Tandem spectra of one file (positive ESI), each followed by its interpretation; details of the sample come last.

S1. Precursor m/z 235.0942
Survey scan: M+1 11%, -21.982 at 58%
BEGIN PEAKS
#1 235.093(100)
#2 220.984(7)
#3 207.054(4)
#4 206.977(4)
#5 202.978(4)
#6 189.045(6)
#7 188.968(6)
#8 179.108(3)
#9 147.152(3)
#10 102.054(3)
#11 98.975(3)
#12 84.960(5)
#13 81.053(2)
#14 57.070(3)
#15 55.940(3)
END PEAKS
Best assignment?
Best ion formula, uncertain: C11H16NaO4+. The call may need more than this one scan. Eluted at 435 s. Collision energy 32.

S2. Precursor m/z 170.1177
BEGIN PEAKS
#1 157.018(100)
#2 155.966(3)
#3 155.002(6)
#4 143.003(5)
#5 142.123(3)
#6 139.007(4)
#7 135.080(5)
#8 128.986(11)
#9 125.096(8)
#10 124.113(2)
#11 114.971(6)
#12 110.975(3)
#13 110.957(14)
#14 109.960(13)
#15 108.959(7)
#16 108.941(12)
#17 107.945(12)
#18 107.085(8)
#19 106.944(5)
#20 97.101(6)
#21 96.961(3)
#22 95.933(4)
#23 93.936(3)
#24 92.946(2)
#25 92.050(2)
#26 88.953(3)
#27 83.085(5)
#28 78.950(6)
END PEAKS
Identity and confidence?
Best ion formula, uncertain: C9H16NO2+. Much of the strong signal is not assigned to this ion. The spectrum may be mixed. Eluted at 436 s. Collision energy 32.

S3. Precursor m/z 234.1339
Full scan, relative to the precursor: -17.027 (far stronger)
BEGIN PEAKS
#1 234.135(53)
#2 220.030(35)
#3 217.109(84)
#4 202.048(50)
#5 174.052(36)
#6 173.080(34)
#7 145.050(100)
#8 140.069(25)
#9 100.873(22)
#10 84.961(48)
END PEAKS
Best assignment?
Best ion formula, uncertain: C10H20NO5+. This ion alone may not settle the call. Eluted at 442 s. Collision energy 32.

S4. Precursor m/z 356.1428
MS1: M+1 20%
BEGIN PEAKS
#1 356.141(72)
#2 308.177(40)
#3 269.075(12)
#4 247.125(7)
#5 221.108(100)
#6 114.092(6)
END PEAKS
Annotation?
Candidate ion formulas, none certain: C19H22N3O2S+ (90% of fragment height). Top candidate: [M+H]+ of C19H21N3O2S. Assuming C19H22N3O2S+: main product ions: 308.177 C19H22N3O+, 269.075 C15H13N2OS+, 221.108 C15H13N2+, 114.092 C6H12NO+. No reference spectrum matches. Eluted at 442 s. Collision energy 32.

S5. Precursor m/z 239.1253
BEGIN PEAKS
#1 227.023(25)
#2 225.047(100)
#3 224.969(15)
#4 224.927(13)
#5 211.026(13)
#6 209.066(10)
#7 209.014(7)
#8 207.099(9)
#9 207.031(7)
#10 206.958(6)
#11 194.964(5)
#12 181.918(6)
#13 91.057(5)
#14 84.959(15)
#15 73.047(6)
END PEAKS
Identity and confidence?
Likely siloxane background ion. The spectrum may be mixed. Eluted at 445 s. Collision energy 32.

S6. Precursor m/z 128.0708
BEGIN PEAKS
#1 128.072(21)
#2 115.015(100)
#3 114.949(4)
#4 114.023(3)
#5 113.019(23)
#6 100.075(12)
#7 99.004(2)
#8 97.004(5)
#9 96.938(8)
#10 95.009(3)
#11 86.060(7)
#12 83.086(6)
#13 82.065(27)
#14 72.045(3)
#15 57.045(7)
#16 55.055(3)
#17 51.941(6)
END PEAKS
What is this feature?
Ion formula C6H10NO2+; adduct and structure open. A better scan would help confirm this. Much of the strong signal is not assigned to this ion. The spectrum may be mixed. Eluted at 449 s. Collision energy 32.

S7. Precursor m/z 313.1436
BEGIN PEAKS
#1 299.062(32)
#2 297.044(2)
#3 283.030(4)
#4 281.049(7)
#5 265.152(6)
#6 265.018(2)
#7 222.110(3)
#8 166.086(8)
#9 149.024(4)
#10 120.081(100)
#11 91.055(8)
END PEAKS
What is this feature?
Likely siloxane background ion. A better scan would help confirm this. The spectrum may be mixed. Eluted at 450 s. Collision energy 32.

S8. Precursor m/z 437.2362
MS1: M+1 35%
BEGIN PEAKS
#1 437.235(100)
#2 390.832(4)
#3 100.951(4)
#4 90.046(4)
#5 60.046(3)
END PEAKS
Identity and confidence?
Ion formula C18H38NaO10+; adduct and structure open. This ion alone may not settle the call. Eluted at 451 s. Collision energy 32.

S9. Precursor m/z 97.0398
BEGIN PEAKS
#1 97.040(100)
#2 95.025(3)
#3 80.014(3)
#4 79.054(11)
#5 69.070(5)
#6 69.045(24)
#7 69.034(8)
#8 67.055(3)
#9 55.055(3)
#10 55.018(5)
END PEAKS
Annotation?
Ion C4H5N2O+, likely [M+H]+ of C4H4N2O; structure open. The spectrum may be mixed. Eluted at 455 s. Collision energy 32.

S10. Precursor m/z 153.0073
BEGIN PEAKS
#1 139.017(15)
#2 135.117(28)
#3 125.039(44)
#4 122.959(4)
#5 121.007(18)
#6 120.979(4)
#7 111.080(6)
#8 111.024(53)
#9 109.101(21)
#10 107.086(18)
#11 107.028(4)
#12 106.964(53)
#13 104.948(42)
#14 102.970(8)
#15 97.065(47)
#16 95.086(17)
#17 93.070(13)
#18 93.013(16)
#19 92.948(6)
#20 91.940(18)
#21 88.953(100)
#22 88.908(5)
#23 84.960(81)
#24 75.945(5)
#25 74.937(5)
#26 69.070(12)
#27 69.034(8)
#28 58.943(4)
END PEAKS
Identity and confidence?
No confident formula. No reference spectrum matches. The spectrum may be mixed. Eluted at 455 s. Collision energy 32.

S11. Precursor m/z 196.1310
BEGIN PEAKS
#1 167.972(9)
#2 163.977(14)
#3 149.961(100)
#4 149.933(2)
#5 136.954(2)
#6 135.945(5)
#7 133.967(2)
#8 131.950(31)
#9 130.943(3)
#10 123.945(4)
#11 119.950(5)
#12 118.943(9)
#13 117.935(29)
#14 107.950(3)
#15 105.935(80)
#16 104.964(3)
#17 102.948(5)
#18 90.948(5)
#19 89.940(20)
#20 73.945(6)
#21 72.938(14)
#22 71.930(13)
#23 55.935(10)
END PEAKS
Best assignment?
Likely inorganic or metal-containing ion. The spectrum may be mixed. Eluted at 456 s. Collision energy 32.

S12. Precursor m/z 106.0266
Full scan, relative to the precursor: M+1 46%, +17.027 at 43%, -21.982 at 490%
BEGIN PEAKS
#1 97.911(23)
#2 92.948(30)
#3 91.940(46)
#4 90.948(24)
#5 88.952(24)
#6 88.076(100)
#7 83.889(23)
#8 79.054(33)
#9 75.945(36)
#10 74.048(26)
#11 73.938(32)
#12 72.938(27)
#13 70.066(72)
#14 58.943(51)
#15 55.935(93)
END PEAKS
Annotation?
No confident formula. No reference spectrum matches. Eluted at 458 s. Collision energy 32.

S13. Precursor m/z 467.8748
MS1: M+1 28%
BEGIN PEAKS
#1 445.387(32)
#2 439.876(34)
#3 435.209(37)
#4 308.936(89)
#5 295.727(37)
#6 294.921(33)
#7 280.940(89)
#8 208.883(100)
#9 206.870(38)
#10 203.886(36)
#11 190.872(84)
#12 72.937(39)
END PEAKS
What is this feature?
Likely inorganic or metal-containing ion. Eluted at 459 s. Collision energy 32.

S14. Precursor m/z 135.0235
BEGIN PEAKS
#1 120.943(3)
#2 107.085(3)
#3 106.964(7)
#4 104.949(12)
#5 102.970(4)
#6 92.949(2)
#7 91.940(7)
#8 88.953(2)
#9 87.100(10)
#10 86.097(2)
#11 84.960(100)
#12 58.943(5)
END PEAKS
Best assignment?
Likely inorganic or metal-containing ion. The spectrum may be mixed. Eluted at 459 s. Collision energy 32.

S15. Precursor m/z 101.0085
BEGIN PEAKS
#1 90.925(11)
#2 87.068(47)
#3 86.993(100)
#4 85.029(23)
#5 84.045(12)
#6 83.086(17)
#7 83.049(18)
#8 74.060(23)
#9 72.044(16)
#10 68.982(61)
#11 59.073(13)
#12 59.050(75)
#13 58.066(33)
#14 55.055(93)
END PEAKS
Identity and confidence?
Precursor loses CH4O to 68.982. No confident formula. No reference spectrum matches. The spectrum may be mixed. Eluted at 459 s. Collision energy 32.

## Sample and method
Species: Homo sapiens
MS platform: Thermo Q Exactive HF-X Orbitrap
Run type: standard
Material: NIST SRM 1950 blood plasma
Run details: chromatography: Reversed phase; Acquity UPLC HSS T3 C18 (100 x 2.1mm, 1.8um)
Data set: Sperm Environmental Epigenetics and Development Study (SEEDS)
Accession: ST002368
